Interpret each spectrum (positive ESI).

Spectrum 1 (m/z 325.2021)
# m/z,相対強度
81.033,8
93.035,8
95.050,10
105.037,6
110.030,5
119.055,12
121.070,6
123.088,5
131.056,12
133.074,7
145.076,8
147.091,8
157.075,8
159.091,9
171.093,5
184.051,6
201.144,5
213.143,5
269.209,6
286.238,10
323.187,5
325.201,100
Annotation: Low-mass fragments fit 159.091 C10H11N2+, 157.075 C10H9N2+, 145.076 C9H9N2+, 81.033 C5H5O+. Often a marker: 159.091 (tryptophan immonium); isomers are possible. It comes off at 6.4 min.

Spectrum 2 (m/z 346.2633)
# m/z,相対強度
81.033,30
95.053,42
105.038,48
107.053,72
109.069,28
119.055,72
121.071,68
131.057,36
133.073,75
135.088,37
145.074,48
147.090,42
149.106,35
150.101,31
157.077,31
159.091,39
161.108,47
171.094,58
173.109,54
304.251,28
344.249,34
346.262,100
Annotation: Losses from the precursor: C2H2O to 304.251. It comes off at 5.8 min.

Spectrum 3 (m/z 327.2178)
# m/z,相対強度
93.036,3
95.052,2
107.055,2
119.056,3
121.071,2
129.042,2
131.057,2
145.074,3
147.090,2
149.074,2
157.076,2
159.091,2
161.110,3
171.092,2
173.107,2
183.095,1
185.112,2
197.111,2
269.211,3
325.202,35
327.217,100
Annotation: Low-mass fragments fit 173.107 C11H13N2+, 171.092 C11H11N2+, 157.076 C10H9N2+. It comes off at 5.9 min.

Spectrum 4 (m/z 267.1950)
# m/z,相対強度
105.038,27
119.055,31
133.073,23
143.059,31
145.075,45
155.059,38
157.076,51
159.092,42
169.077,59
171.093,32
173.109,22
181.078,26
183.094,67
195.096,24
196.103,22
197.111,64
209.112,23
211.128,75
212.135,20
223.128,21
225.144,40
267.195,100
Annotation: No confident match or formula. It comes off at 5.8 min.

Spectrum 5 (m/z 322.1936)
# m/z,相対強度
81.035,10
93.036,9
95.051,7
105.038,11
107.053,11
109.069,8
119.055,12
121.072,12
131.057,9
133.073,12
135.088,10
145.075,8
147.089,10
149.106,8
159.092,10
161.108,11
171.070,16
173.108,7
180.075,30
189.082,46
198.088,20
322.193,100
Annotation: Low-mass fragments fit 161.108 C10H13N2+, 159.092 C10H11N2+. Often a marker: 159.092 (tryptophan immonium); isomers are possible. It comes off at 5.7 min.

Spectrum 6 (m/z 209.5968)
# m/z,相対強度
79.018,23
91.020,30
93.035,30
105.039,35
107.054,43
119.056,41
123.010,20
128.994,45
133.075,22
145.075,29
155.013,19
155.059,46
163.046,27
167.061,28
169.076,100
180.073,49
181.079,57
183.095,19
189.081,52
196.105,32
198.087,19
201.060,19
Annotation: Not annotated. It comes off at 5.8 min.

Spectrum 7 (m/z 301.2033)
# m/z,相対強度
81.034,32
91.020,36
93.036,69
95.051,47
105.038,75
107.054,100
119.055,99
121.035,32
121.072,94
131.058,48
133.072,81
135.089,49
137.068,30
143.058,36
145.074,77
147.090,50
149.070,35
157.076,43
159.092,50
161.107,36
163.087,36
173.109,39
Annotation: Low-mass fragments fit 161.107 C10H13N2+, 159.092 C10H11N2+, 157.076 C10H9N2+, 81.034 C5H5O+. Often a marker: 159.092 (tryptophan immonium); isomers are possible. It comes off at 6.0 min.

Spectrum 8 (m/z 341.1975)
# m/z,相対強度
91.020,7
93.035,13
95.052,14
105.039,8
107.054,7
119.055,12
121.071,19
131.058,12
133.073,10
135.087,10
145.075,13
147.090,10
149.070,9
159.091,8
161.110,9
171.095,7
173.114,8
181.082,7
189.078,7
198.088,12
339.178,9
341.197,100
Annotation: Low-mass fragments fit 159.091 C10H11N2+. Often a marker: 159.091 (tryptophan immonium); isomers are possible. It comes off at 5.9 min.

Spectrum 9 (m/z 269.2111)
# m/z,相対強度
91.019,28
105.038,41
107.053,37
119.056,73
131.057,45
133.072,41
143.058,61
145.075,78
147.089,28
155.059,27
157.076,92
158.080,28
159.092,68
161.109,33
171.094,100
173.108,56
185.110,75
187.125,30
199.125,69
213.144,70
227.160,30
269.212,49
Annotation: No confident match or formula. It comes off at 6.0 min.

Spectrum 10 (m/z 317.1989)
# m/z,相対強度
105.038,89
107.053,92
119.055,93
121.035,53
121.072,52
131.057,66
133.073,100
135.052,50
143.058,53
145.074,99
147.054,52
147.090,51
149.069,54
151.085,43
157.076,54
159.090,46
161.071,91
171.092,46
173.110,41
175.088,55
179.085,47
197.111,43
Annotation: Low-mass fragments fit 171.092 C11H11N2+, 157.076 C10H9N2+. It comes off at 5.7 min.

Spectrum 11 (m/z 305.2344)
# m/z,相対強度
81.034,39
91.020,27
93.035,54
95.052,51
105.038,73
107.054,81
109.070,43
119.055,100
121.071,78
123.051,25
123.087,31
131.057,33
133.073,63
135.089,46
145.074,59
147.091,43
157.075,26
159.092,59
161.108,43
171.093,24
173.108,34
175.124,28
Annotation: Low-mass fragments fit 161.108 C10H13N2+, 159.092 C10H11N2+, 81.034 C5H5O+. Often a marker: 159.092 (tryptophan immonium); isomers are possible. It comes off at 6.2 min.

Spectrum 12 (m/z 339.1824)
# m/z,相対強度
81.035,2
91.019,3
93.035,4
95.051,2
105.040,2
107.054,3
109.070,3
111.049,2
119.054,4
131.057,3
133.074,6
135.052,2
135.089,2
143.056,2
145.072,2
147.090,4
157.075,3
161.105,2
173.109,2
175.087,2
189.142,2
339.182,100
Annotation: No confident match or formula. It comes off at 5.7 min.

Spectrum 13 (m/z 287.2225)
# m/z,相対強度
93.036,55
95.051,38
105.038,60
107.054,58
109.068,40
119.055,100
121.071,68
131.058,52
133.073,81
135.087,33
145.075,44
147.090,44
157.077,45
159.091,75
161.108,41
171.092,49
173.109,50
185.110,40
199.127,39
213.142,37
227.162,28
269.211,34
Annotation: Losses from the precursor: H2O to 269.211. Low-mass fragments fit 159.091 C10H11N2+, 157.077 C10H9N2+. Often a marker: 159.091 (tryptophan immonium); isomers are possible. It comes off at 6.1 min.

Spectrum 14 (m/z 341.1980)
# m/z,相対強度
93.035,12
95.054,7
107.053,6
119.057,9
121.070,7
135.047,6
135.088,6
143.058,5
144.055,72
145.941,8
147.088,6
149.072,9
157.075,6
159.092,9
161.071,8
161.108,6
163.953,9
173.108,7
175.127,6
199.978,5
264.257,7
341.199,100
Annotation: Low-mass fragments fit 173.108 C11H13N2+, 159.092 C10H11N2+. It comes off at 6.5 min.

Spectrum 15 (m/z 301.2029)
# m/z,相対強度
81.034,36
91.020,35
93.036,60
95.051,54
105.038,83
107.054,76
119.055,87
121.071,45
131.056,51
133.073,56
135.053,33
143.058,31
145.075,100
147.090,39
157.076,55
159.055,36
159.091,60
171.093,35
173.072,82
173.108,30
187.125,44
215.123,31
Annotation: Low-mass fragments fit 159.091 C10H11N2+, 157.076 C10H9N2+, 81.034 C5H5O+. Often a marker: 159.091 (tryptophan immonium); isomers are possible. It comes off at 6.5 min.

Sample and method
Organism: Sarcophyton glaucum
Acquired on: maXis
Preparation in this study: Dried coral extracted with dichloromethane-methanol (1:1); internal standard added; reverse-phase C18 LC, ESI positive, maXis QTOF.
Sample metadata: material: soft coral tissue, dried; latitude and longitude as deposited: 7.21 N, 134.38 E; extract: dichloromethane-methanol (1:1); method: C18 reverse phase, ESI positive, maXis; genotype: clade F
Project: Sarcophyton coral samples from Palau
Keywords: coral
